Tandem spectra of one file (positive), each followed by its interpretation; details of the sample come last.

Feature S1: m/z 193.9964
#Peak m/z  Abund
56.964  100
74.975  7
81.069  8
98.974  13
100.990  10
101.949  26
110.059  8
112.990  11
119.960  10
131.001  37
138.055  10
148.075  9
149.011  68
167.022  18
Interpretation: Likely calcium adduct ion: CaC3H8NO6+. Confidence 0.74. Elutes at 95 s.

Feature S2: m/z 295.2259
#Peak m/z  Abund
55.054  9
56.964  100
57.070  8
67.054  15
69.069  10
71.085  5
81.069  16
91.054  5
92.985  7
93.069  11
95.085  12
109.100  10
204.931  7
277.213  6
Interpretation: The ion is C18H31O3+. Some main peaks are unassigned, so the spectrum may be mixed. Elutes at 113 s.

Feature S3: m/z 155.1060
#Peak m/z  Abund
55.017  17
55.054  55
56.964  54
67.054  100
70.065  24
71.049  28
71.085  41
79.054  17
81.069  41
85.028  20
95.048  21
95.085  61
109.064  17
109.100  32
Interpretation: Neutral losses: CH2O2 to 109.100, C2H6O to 109.064, C2H4O2 to 95.085. Low-mass fragments fit 109.100 C8H13+, 109.064 C7H9O+, 95.085 C7H11+, 95.048 C6H7O+, 85.028 C4H5O2+, 81.069 C6H9+, 79.054 C6H7+, 71.085 C5H11+, 71.049 C4H7O+, 67.054 C5H7+, 55.054 C4H7+, 55.017 C3H3O+. Formula: undetermined. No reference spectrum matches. Elutes at 109 s.

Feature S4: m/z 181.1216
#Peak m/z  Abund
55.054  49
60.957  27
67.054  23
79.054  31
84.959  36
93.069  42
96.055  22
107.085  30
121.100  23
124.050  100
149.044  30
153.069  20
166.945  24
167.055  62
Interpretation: Tentative composition C11H17O2+. This spectrum alone may not be enough to confirm it. Elutes at 46 s.

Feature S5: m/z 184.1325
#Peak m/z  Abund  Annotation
55.054  11  C4H7+ (loss of C6H11NO2)
55.934  11
56.964  19
58.028  80  C2H4NO+ (loss of C8H14O)
69.069  20  C5H9+ (loss of C5H9NO2)
70.065  11  C4H8N+ (loss of C6H10O2)
71.085  12  C5H11+ (loss of C5H7NO2)
96.080  12  C6H10N+ (loss of C4H8O2)
97.064  16  C6H9O+ (loss of C4H9NO)
110.096  36  C7H12N+ (loss of C3H6O2)
128.106  100  C7H14NO+ (loss of C3H4O)
156.101  11  C8H14NO2+ (loss of C2H4)
166.122  16  C10H16NO+ (loss of H2O)
184.132  76  C10H18NO2+ precursor
Interpretation: [M+H]+ of C10H17NO2; best candidate, uncertain: Methyprylon, CCC1(CC)C(=O)NCC(C)C1=O. Confidence 0.51. Elutes at 68 s.
Structure candidates for C10H17NO2 [M+H]+, most likely first: Methyprylon, CCC1(CC)C(=O)NCC(C)C1=O: 51%; not listed: 49%

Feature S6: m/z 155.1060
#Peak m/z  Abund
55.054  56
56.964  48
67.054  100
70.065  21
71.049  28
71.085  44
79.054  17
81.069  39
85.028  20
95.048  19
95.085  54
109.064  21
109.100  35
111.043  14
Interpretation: Neutral losses: CH2O2 to 109.100, C2H6O to 109.064, C2H4O2 to 95.085. Low-mass fragments fit 111.043 C6H7O2+, 109.100 C8H13+, 109.064 C7H9O+, 95.085 C7H11+, 95.048 C6H7O+, 85.028 C4H5O2+, 81.069 C6H9+, 79.054 C6H7+, 71.085 C5H11+, 71.049 C4H7O+, 67.054 C5H7+, 55.054 C4H7+. Formula: undetermined. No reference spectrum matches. Elutes at 16 s.

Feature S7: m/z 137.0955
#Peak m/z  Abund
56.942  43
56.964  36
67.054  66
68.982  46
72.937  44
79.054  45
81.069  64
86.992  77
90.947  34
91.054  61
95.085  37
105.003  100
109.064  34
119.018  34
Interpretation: Tentative composition C9H13O+. Elutes at 93 s.

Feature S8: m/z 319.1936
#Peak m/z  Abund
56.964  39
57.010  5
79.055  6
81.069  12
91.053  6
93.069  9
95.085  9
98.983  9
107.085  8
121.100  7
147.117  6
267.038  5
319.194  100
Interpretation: Low-mass fragments fit 121.100 C9H13+, 107.085 C8H11+, 95.085 C7H11+, 93.069 C7H9+, 91.053 C7H7+, 81.069 C6H9+. Formula: undetermined. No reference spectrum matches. Elutes at 21 s.

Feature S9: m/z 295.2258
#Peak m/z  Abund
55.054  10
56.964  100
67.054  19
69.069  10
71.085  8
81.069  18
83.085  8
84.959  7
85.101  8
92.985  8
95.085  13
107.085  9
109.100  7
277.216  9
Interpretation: The ion is C18H31O3+. Some main peaks are unassigned, so the spectrum may be mixed. Elutes at 59 s.

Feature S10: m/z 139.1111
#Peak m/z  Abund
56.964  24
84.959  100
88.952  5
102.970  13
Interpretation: Tentative composition C9H15O+. This spectrum alone may not be enough to confirm it. Some main peaks are unassigned, so the spectrum may be mixed. Elutes at 115 s.

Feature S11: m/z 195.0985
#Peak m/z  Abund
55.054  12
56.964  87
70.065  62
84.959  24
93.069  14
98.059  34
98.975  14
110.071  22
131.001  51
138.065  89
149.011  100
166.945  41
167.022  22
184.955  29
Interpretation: Low-mass fragments fit 138.065 C6H8N3O+, 110.071 C5H8N3+, 70.065 C4H8N+, 55.054 C4H7+. Often a marker: 110.071 (histidine immonium), 70.065 (proline immonium); isomers are possible. Formula: undetermined. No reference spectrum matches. Elutes at 14 s.

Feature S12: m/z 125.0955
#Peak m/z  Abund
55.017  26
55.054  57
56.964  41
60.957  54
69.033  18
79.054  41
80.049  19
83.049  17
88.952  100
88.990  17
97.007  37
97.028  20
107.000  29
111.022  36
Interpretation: Tentative composition C8H13O+. Some main peaks are unassigned, so the spectrum may be mixed. Elutes at 71 s.

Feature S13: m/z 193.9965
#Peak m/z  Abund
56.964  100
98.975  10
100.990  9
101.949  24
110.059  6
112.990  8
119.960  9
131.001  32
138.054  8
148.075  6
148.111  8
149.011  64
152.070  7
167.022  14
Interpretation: Likely calcium adduct ion: CaC3H8NO6+. Confidence 0.74. Elutes at 72 s.

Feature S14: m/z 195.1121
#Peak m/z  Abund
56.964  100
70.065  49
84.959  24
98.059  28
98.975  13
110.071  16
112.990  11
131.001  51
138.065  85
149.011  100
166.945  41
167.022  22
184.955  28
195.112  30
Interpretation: Tentative composition C10H15N2O2+. Some main peaks are unassigned, so the spectrum may be mixed. Elutes at 65 s.

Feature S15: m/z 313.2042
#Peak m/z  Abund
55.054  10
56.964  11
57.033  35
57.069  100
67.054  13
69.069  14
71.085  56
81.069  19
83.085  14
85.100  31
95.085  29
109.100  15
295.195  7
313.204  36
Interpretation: Low-mass fragments fit 109.100 C8H13+, 95.085 C7H11+, 85.100 C6H13+, 83.085 C6H11+, 81.069 C6H9+, 71.085 C5H11+, 69.069 C5H9+, 67.054 C5H7+, 57.069 C4H9+, 57.033 C3H5O+, 55.054 C4H7+. Candidate ion formulas, none certain: C15H29N4OS+ (79% of fragment height). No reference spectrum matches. Elutes at 49 s.

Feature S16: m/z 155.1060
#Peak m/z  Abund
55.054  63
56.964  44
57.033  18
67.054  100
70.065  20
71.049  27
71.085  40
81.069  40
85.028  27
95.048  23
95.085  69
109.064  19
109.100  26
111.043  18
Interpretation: Neutral losses: CH2O2 to 109.100, C2H6O to 109.064, C2H4O2 to 95.085. Low-mass fragments fit 111.043 C6H7O2+, 109.100 C8H13+, 109.064 C7H9O+, 95.085 C7H11+, 95.048 C6H7O+, 85.028 C4H5O2+, 81.069 C6H9+, 71.085 C5H11+, 71.049 C4H7O+, 67.054 C5H7+, 57.033 C3H5O+, 55.054 C4H7+. Formula: undetermined. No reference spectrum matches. Elutes at 62 s.

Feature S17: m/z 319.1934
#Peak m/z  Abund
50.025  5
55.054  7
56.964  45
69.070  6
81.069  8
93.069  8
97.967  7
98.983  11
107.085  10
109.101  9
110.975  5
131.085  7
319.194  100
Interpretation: Low-mass fragments fit 109.101 C8H13+, 107.085 C8H11+, 93.069 C7H9+, 81.069 C6H9+, 69.070 C5H9+, 55.054 C4H7+. Formula: undetermined. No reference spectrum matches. Elutes at 93 s.

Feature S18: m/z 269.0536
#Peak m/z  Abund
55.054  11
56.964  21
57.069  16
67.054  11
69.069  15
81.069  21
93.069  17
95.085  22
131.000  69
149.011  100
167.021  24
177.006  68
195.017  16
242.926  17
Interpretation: Likely metal adduct ion. Confidence 0.50. Elutes at 69 s.

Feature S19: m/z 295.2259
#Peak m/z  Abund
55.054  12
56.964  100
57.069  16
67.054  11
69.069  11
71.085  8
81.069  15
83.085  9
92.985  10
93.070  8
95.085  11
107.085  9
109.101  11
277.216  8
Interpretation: The ion is C18H31O3+. Elutes at 23 s.

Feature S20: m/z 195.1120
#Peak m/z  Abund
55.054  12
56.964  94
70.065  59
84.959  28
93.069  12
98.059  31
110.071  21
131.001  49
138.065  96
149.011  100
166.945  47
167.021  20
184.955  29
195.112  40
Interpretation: Tentative composition C10H15N2O2+. Some main peaks are unassigned, so the spectrum may be mixed. Elutes at 94 s.

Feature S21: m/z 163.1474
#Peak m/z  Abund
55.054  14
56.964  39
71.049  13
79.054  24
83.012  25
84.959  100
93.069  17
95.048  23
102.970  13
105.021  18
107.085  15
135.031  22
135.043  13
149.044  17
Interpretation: Tentative composition C12H19+. Some main peaks are unassigned, so the spectrum may be mixed. Elutes at 115 s.

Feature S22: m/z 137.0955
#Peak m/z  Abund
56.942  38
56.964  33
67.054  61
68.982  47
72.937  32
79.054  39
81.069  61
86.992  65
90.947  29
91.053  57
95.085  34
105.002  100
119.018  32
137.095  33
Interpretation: Tentative composition C9H13O+. Elutes at 57 s.

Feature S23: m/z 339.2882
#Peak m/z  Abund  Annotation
55.054  41  C4H7+
56.964  32
57.033  20  C3H5O+
57.069  32  C4H9+
67.054  21  C5H7+
69.069  43  C5H9+
71.085  16  C5H11+
81.069  24  C6H9+
83.085  44  C6H11+
95.085  34  C7H11+
97.100  27  C7H13+
121.100  16  C9H13+
321.209  100
339.289  36  C21H39O3+ precursor
Interpretation: The ion is C21H39O3+. Class: Glycerolipids. Confidence 1.00. Elutes at 80 s.

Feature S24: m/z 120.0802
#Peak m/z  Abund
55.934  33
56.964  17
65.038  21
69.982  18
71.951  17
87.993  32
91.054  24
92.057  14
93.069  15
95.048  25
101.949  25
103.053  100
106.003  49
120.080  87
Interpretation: The ion is C8H10N+. Elutes at 107 s.

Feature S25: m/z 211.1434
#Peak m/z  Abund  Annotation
55.054  11  C4H7+ (loss of C7H12N2O2)
56.964  24
57.069  9  C4H9+ (loss of C7H10N2O2)
70.065  100  C4H8N+ (loss of C7H11NO2)
81.033  9  C5H5O+ (loss of C6H14N2O)
81.069  16  C6H9+ (loss of C5H10N2O2)
84.959  22
86.096  19  C5H12N+ (loss of C6H7NO2)
95.085  12  C7H11+ (loss of C4H8N2O2)
98.059  8  C5H8NO+ (loss of C6H11NO)
114.091  10  C6H12NO+ (loss of C5H7NO)
138.127  12  C9H16N+ (loss of C2H3NO2)
183.148  16  C10H19N2O+ (loss of CO)
211.144  51  C11H19N2O2+ precursor
Interpretation: Likely Cyclo(proline-leucine), CC(C)CC1NC(=O)C2CCCN2C1=O or a close isomer (C11H18N2O2, [M+H]+). Class: Carboxylic acids and derivatives. Confidence 0.81. Elutes at 93 s.
Structure candidates for C11H18N2O2 [M+H]+, most likely first: Cyclo(proline-leucine), CC(C)CC1NC(=O)C2CCCN2C1=O: 37%; not listed: 63%

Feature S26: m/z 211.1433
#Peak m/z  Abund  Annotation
55.054  13  C4H7+ (loss of C7H12N2O2)
56.964  33
57.069  11  C4H9+ (loss of C7H10N2O2)
69.069  9  C5H9+ (loss of C6H10N2O2)
70.065  100  C4H8N+ (loss of C7H11NO2)
72.044  10  C3H6NO+ (loss of C8H13NO)
81.069  13  C6H9+ (loss of C5H10N2O2)
84.959  29
86.096  23  C5H12N+ (loss of C6H7NO2)
98.059  12  C5H8NO+ (loss of C6H11NO)
114.091  13  C6H12NO+ (loss of C5H7NO)
138.127  17  C9H16N+ (loss of C2H3NO2)
183.148  13  C10H19N2O+ (loss of CO)
211.144  60  C11H19N2O2+ precursor
Interpretation: Likely Cyclo(proline-leucine), CC(C)CC1NC(=O)C2CCCN2C1=O or a close isomer (C11H18N2O2, [M+H]+). Class: Carboxylic acids and derivatives. Confidence 0.81. Elutes at 70 s.
Structure candidates for C11H18N2O2 [M+H]+, most likely first: Cyclo(proline-leucine), CC(C)CC1NC(=O)C2CCCN2C1=O: 37%; not listed: 63%

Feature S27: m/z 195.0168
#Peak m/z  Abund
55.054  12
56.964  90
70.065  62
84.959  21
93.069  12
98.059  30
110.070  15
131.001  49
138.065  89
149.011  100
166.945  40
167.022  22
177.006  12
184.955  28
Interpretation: Neutral losses: H2O to 177.006, CO to 167.022, CH2O2 to 149.011, CH2O2 + H2O to 131.001. Formula: undetermined. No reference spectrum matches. Elutes at 15 s.

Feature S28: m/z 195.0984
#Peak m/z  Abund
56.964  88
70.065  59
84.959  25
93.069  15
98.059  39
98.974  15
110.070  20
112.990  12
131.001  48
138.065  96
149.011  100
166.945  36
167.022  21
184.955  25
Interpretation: Low-mass fragments fit 138.065 C6H8N3O+, 110.070 C5H8N3+, 70.065 C4H8N+. Often a marker: 110.070 (histidine immonium), 70.065 (proline immonium); isomers are possible. Formula: undetermined. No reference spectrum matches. Elutes at 54 s.

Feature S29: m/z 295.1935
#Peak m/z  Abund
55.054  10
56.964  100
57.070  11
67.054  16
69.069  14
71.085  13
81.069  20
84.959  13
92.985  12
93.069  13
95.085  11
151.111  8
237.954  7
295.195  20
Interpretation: Low-mass fragments fit 95.085 C7H11+, 93.069 C7H9+, 81.069 C6H9+, 71.085 C5H11+, 69.069 C5H9+, 67.054 C5H7+, 57.070 C4H9+, 55.054 C4H7+. Formula: undetermined. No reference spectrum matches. Elutes at 124 s.

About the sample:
Acquired on: Orbitrap Fusion Lumos
Method: C18 HSS T3, positive mode
Run type: blank
Data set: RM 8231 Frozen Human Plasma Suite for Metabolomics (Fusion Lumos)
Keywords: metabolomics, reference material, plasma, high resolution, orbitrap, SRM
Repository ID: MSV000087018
